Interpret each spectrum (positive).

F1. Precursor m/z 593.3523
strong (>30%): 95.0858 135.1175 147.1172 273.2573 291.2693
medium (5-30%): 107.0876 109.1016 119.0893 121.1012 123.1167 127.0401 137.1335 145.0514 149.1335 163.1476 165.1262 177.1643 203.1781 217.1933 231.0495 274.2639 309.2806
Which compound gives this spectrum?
Best ion formula, uncertain: C29H53O12+. Eluted at 303 s.
Peak assignments: 291.2693: C20H35O+ | 273.2573: C20H33+ | 231.0495: C9H11O7+ | 177.1643: C13H21+ | 163.1476: C12H19+ | 149.1335: C11H17+ | 147.1172: C11H15+ | 137.1335: C10H17+ | 135.1175: C10H15+ | 127.0401: C6H7O3+ | 123.1167: C9H15+ | 121.1012: C9H13+ | 109.1016: C8H13+ | 95.0858: C7H11+

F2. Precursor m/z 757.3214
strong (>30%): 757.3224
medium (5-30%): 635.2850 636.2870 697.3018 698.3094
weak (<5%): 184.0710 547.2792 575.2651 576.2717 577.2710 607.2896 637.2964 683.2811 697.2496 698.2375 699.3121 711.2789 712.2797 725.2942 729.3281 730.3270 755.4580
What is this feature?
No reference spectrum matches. Formula: undetermined. Mass differences fit CO to 729.3281, C2H4O2 to 697.3018. Eluted at 509 s.

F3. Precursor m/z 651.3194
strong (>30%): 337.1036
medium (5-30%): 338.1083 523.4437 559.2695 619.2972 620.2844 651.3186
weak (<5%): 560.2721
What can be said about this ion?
The ion is C38H43N4O6+. A better scan would help confirm this. Eluted at 589 s.

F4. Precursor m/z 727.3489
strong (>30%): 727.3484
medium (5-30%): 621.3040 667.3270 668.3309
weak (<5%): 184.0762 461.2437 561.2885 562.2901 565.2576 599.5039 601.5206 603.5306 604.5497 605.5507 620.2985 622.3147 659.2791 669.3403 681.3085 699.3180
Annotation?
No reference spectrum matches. Formula: undetermined. Mass differences fit C2H4 to 699.3180, C2H4O2 to 667.3270. Eluted at 569 s.

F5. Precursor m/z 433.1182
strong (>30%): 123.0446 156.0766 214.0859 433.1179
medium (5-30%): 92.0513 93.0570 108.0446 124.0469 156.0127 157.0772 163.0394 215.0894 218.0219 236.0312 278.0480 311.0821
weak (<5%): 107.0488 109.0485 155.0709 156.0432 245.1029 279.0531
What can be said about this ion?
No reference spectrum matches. Formula: undetermined. Fragments with one fitting formula: 156.0766 C6H10N3O2+, 123.0446 C7H7O2+, 108.0446 C6H6NO+. Eluted at 302 s.

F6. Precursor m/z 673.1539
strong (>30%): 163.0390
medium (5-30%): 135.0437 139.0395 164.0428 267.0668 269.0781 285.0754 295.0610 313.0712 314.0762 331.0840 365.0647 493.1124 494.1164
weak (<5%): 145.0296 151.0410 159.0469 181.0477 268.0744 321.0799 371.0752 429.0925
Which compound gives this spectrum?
Best ion formula, uncertain: C35H29O14+. A better scan would help confirm this. Eluted at 317 s.
Peak assignments: 493.1124: C26H21O10+ | 313.0712: C17H13O6+ | 295.0610: C17H11O5+ | 285.0754: C16H13O5+ | 163.0390: C9H7O3+ | 145.0296: C9H5O2+ | 139.0395: C7H7O3+ | 135.0437: C8H7O2+

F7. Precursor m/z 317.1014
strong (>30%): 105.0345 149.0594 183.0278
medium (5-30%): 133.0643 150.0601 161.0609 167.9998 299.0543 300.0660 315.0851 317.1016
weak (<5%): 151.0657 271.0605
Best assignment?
Likely formula C17H16O6 ([M+H]+, ion C17H17O6+). A better scan would help confirm this. Eluted at 332 s.
Peak assignments: 317.1016: C17H17O6+ (precursor) | 271.0605: C15H11O5+ loss of C2H6O | 161.0609: C10H9O2+ | 149.0594: C9H9O2+ | 133.0643: C9H9O+ | 105.0345: C7H5O+

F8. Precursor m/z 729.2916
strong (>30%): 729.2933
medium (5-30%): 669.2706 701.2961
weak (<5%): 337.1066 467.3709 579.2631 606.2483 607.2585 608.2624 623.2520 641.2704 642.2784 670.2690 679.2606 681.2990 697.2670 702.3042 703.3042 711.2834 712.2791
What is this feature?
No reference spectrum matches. Formula: undetermined. Mass differences fit H2O to 711.2834, CO to 701.2961, CH4O to 697.2670, C2H4O2 to 669.2706. Eluted at 470 s.

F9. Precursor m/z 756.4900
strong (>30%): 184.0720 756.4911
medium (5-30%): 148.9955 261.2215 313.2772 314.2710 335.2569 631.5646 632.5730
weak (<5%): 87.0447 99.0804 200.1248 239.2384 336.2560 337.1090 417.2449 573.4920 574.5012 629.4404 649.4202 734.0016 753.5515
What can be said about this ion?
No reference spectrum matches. Formula: undetermined. Fragments with one fitting formula: 99.0804 C6H11O+, 87.0447 C4H7O2+. Eluted at 620 s.

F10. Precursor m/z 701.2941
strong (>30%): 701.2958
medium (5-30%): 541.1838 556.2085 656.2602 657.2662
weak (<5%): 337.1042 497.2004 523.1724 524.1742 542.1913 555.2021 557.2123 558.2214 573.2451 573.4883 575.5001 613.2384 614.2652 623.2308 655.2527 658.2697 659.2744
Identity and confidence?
Best ion formula, uncertain: C39H42N4NaO7+. Likely class: Tetrapyrroles and derivatives. Another ion of the same compound would help confirm this. Eluted at 567 s.
Peak assignments: 701.2958: C39H42N4NaO7+ (precursor) | 656.2602: C37H37N4NaO6+• | 655.2527: C37H36N4NaO6+ loss of C2H6O | 558.2214: C29H33N3NaO7+ | 555.2021: C32H28N4NaO4+ | 542.1913: C28H29N3NaO7+

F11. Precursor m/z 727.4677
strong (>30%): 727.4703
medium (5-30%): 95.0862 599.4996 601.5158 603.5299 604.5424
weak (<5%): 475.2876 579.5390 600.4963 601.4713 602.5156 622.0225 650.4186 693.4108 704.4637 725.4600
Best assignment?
Best ion formula, uncertain: C41H69NaO7P+. Another ion of the same compound would help confirm this. Eluted at 609 s.

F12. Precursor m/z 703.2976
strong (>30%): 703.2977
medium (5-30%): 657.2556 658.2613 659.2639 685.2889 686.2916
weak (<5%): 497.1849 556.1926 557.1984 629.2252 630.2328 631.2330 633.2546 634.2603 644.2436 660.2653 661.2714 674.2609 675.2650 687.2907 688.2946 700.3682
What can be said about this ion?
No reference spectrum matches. Formula: undetermined. Mass differences fit H2O to 685.2889, C2H6O to 657.2556. Eluted at 382 s.

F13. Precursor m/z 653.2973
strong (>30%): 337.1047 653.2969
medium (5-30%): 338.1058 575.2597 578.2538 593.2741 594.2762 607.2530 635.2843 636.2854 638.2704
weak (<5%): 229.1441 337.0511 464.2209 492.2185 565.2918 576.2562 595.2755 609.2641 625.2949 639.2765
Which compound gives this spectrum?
Best ion formula, uncertain: C37H41N4O7+. Eluted at 473 s.

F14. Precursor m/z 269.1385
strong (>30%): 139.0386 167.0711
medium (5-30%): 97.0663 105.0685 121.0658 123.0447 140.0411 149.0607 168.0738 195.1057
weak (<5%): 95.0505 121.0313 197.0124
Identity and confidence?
Best ion formula, uncertain: C14H21O5+. Eluted at 313 s.
Peak assignments: 167.0711: C9H11O3+ | 149.0607: C9H9O2+ | 139.0386: C7H7O3+ | 123.0447: C7H7O2+ | 121.0658: C8H9O+

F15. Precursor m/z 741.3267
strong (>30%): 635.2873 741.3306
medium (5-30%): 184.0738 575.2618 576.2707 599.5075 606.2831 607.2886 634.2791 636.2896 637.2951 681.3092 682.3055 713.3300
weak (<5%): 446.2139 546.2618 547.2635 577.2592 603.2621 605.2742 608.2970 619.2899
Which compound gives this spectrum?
Best ion formula, uncertain: C43H49O11+. Another ion of the same compound would help confirm this. Eluted at 523 s.
Peak assignments: 741.3306: C43H49O11+ (precursor) | 681.3092: C41H45O9+ loss of C2H4O2 | 635.2873: C36H43O10+ | 634.2791: C36H42O10+• | 619.2899: C36H43O9+ | 606.2831: C35H42O9+• | 605.2742: C35H41O9+ | 603.2621: C35H39O9+ | 577.2592: C37H37O6+ | 547.2635: C40H35O2+ | 184.0738: C9H12O4+•

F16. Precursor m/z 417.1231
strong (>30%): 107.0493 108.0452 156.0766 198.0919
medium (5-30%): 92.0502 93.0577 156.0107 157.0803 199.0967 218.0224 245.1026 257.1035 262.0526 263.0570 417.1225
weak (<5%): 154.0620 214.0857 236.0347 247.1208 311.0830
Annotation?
Tentatively COc1cc(NS(=O)(=O)c2ccc(NCc3ccccc3O)cc2)nc(OC)n1 (C19H20N4O5S, [M+H]+). Likely class: Benzene and substituted derivatives. Eluted at 322 s.
Ranked candidates for C19H20N4O5S [M+H]+: COc1cc(NS(=O)(=O)c2ccc(NCc3ccccc3O)cc2)nc(OC)n1 55% | not listed 45%
Peak assignments: 417.1225: C19H21N4O5S+ (precursor) | 262.0526: C11H10N4O2S+• | 257.1035: C13H13N4O2+ | 156.0766: C6H10N3O2+ | 108.0452: C6H6NO+ | 107.0493: C7H7O+ | 92.0502: C6H6N+

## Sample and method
Source given for the study: food metagenome
Acquired on: maXis
Study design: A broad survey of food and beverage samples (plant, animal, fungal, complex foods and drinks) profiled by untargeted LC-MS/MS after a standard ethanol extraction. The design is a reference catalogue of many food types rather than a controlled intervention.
This injection: extract: ethanol-water (19:1); method: C18 reverse phase UHPLC, ESI positive, Bruker maXis impact HD; setting: solid material, frozen; food category: food_source_plant; material: Marjoram
Dataset: GFOP - Food - Beverage - Data set 1
Repository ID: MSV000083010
